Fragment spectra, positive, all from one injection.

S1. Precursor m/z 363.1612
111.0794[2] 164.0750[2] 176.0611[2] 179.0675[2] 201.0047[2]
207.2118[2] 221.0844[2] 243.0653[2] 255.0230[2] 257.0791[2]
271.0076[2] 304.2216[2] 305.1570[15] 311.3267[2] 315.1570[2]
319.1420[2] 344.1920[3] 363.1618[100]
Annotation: Precursor loses CH4S to 315.1570. tR 2.1 min.

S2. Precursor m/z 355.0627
92.0462[6] 108.0424[10] [C4H4N4+•] 130.0139[12] 133.0836[6] 156.0114[93] [C6H6NO2S+ loss of C8H10ClN3O]
182.0479[64] [C8H9ClN3+ loss of C6H7NO3S] 183.0524[10] 184.0453[15] 200.0572[75] [C8H11ClN3O+ loss of C6H5NO2S] 201.0616[8]
202.0543[30] 279.1299[6] 285.0208[67] [C10H10ClN4O2S+ loss of C4H6O] 286.0227[14] 287.0211[21]
335.2191[6] 353.2319[70] 355.0627[100] [C14H16ClN4O3S+ precursor]
Annotation: Ion C14H16ClN4O3S+, likely [M+H]+ of C14H15ClN4O3S; structure open. Likely class: Benzene and substituted derivatives. tR 3.1 min.

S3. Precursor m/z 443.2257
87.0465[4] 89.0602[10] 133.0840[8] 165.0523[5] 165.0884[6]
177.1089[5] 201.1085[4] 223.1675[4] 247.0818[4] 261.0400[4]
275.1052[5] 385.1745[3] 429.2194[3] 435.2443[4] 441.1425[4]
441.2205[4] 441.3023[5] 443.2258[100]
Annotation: Fragments with one fitting formula: 89.0602 C4H9O2+. tR 3.6 min.

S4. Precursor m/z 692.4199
87.0390[12] 89.0586[57] [C4H9O2+] 102.0655[31] 133.0857[100] [C6H13O3+] 155.0982[40]
175.0994[16] [C11H13NO+•] 177.1138[89] [C11H15NO+•] 188.0998[15] 199.1276[19] 221.1371[42] [C10H21O5+]
243.1502[16] 265.1646[31] [C12H25O6+] 309.1861[21] 365.1861[15] 689.4084[12]
689.8993[16] 690.3505[19] 690.3990[28]
Annotation: Tentative composition C34H62NO13+. A better scan would help confirm this. tR 3.6 min.

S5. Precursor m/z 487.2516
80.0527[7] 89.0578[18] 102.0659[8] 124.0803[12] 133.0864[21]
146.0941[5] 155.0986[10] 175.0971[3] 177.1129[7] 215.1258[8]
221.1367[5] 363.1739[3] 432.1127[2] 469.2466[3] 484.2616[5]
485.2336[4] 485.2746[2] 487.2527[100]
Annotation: Fragments with one fitting formula: 102.0659 C3H8N3O+. tR 3.6 min.

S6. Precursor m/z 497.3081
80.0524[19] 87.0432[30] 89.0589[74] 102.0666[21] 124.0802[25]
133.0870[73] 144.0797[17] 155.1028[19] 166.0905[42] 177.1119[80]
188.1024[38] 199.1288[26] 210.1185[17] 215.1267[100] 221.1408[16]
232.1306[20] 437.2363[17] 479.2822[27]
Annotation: Fragments with one fitting formula: 144.0797 C10H10N+, 89.0589 C4H9O2+, 87.0432 C4H7O2+. tR 3.6 min.

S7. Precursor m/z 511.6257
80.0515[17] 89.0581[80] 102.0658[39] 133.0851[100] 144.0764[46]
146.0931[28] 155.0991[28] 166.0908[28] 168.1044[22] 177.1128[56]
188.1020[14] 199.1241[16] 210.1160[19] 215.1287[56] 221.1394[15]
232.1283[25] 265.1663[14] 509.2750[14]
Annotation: Fragments with one fitting formula: 144.0764 C5H10N3O2+, 102.0658 C3H8N3O+. tR 3.6 min.

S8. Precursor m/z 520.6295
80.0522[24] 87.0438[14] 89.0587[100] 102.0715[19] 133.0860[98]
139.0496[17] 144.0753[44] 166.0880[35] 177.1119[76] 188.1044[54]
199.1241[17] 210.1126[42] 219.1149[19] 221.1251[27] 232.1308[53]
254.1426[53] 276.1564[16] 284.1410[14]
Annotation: Fragments with one fitting formula: 139.0496 C6H7N2O2+, 133.0860 C6H13O3+, 89.0587 C4H9O2+, 87.0438 C4H7O2+. tR 3.7 min.

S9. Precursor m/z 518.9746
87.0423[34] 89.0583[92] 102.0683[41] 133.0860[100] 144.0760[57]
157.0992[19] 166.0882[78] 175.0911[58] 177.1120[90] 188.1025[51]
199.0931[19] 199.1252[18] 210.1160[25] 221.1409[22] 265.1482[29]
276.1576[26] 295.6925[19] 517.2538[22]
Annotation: Fragments with one fitting formula: 144.0760 C5H10N3O2+, 133.0860 C6H13O3+. tR 3.7 min.

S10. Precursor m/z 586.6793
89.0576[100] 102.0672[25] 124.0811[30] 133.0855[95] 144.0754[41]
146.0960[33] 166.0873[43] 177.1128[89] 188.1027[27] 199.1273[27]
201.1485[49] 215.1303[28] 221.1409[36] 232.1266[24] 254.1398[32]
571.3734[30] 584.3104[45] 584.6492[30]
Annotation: Fragments with one fitting formula: 146.0960 C10H12N+, 133.0855 C6H13O3+. tR 3.8 min.

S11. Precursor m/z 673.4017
89.0576[19] 117.0915[8] [C6H13O2+] 124.0837[8] 133.0891[23] 177.1122[9] [C8H17O4+]
215.1268[100] [C11H19O4+] 217.1338[7] 259.1549[18] 303.1814[24] 347.2083[15]
349.1982[14] 372.1062[8] 611.3546[8] 655.3878[22] [C31H59O14+ loss of H2O] 656.3947[24]
670.3562[10] 671.3577[11] 673.3956[27] [C31H61O15+ precursor]
Annotation: Ion C31H61O15+, likely [M+H]+ of C31H60O15; structure open. A better scan would help confirm this. tR 3.8 min.
Structure candidates for C31H60O15 [M+H]+, most likely first: O=C(O)CCCCCCCC(=O)OCCOCCOCCOCCOCCOCCOCCOCCOCCOCCOCCO (in silico), p=19%; not listed, p=81%

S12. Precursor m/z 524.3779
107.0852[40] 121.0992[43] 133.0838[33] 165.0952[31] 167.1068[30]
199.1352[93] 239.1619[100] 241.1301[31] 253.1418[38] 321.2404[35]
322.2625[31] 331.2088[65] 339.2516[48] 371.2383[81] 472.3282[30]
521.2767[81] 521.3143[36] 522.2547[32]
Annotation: Fragments with one fitting formula: 167.1068 C10H15O2+, 107.0852 C8H11+. tR 4.2 min.

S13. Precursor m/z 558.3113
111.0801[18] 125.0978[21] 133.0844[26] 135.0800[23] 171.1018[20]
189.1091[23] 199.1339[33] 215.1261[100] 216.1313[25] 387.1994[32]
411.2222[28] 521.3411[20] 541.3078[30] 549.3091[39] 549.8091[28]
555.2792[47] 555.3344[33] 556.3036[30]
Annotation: Fragments with one fitting formula: 171.1018 C9H15O3+, 135.0800 C9H11O+, 111.0801 C7H11O+. tR 4.5 min.

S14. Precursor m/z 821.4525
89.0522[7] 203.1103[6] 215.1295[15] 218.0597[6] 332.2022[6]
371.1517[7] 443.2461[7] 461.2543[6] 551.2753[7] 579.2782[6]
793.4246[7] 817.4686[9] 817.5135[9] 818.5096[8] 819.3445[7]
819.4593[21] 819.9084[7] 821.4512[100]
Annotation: No annotation. tR 4.7 min.

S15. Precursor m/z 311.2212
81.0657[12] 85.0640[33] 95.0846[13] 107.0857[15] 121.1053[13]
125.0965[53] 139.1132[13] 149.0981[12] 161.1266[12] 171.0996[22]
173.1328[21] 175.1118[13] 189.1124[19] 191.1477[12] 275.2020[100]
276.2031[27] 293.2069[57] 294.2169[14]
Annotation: Tentative composition C18H31O4+. A better scan would help confirm this. tR 4.7 min.

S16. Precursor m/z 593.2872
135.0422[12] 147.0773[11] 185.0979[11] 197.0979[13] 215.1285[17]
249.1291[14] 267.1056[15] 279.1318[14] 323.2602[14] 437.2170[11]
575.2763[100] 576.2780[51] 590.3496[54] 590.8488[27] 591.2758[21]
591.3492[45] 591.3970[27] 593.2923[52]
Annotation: Precursor loses H2O to 575.2763. tR 5.2 min.

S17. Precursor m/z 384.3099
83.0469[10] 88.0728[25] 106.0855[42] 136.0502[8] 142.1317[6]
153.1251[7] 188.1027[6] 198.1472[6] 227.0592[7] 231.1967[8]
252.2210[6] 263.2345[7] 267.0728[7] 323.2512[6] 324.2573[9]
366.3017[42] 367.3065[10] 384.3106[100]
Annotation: Ion formula C22H42NO4+; adduct and structure open. A better scan would help confirm this. tR 5.4 min.

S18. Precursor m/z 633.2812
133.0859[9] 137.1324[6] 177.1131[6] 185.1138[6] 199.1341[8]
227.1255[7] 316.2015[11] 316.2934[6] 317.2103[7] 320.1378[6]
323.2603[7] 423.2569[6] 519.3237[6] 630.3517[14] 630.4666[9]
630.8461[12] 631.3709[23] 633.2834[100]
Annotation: Fragments with one fitting formula: 137.1324 C10H17+, 133.0859 C6H13O3+. tR 5.5 min.

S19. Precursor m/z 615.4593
89.0592[5] 147.0807[3] 153.1297[4] 171.1132[3] 177.1093[6]
227.1271[3] 229.9244[3] 301.2139[4] 307.2624[5] [C20H35O2+] 319.2239[100] [C18H32NaO3+]
320.2257[13] 321.2386[3] 329.9568[4] 349.1906[3] 543.3071[3]
548.3159[3] 612.3625[9] 613.3571[11]
Annotation: Tentative composition C36H64NaO6+. tR 5.7 min.

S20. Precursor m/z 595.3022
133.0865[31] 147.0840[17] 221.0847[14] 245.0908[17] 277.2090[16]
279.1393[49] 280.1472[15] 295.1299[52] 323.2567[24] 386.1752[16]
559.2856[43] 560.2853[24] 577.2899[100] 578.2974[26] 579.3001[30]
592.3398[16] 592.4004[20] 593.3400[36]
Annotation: Precursor loses H2O to 577.2899. Ranked ion formulas (unconfirmed): C28H48N2NaO8S+ (67% of fragment height). If right, neutral C28H48N2O8S, [M+Na]+. Assuming C28H48N2NaO8S+: fragment formulas: 577.2899 C28H46N2NaO7S+, 386.1752 C20H29NNaO3S+, 323.2567 C20H35O3+, 245.0908 C13H13N2O3+, 147.0840 C7H15OS+. tR 5.9 min.

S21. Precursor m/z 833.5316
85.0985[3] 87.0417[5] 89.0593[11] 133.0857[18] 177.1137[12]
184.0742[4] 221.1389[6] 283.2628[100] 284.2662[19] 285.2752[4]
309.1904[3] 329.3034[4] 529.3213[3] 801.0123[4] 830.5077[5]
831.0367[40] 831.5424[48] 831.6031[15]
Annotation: Fragments with one fitting formula: 133.0857 C6H13O3+, 89.0593 C4H9O2+. tR 7.0 min.

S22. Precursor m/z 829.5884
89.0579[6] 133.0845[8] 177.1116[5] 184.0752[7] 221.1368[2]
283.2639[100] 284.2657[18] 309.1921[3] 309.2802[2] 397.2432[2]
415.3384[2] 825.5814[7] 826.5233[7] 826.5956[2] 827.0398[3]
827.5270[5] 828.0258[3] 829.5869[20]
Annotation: Tentative composition C42H85O15+. Another ion of the same compound would help confirm this. tR 7.3 min.

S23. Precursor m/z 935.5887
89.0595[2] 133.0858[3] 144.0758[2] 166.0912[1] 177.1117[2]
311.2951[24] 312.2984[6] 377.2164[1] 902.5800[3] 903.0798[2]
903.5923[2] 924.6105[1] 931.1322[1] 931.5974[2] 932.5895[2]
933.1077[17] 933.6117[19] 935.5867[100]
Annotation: Fragments with one fitting formula: 144.0758 C5H10N3O2+, 133.0858 C6H13O3+, 89.0595 C4H9O2+. tR 7.4 min.

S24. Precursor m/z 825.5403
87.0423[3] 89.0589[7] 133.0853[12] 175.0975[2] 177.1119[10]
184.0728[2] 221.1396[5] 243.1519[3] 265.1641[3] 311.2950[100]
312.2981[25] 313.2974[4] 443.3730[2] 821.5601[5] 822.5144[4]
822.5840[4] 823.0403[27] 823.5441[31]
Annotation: Fragments with one fitting formula: 133.0853 C6H13O3+, 89.0589 C4H9O2+. tR 7.5 min.

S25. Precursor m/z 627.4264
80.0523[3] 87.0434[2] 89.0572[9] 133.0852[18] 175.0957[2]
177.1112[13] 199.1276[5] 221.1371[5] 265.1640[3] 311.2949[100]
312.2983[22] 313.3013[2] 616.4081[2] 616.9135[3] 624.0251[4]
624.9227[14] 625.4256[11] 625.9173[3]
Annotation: Ranked ion formulas (unconfirmed): C38H59O7+ (48% of fragment height). tR 7.6 min.
